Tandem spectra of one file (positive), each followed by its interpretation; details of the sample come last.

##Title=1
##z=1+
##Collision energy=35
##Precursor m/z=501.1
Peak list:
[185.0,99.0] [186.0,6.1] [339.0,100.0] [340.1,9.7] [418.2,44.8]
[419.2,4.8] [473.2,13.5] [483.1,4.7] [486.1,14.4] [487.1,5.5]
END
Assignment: Tentative composition C22H22NaO12+. This ion alone may not settle the call. Observed at 38.6 min.

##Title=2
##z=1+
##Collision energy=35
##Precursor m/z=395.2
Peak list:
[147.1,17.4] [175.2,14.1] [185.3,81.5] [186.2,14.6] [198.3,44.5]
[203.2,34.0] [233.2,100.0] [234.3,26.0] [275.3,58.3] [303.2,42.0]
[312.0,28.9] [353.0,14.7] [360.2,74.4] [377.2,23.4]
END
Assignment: Tentative composition C21H31O7+. This spectrum alone may not be enough to confirm it. Observed at 39.1 min.

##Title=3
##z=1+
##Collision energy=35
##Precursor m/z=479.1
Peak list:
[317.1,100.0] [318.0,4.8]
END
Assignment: Tentative composition C22H23O12+. A better scan would help confirm this. Observed at 38.5 min.

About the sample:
Source given for the study: Lotus japonicus
MS platform: LTQ-FT (Thermo Fisher Scientific)
Run details: ecotype: B-129; tissue: flower; organism: Lotus japonicus
Data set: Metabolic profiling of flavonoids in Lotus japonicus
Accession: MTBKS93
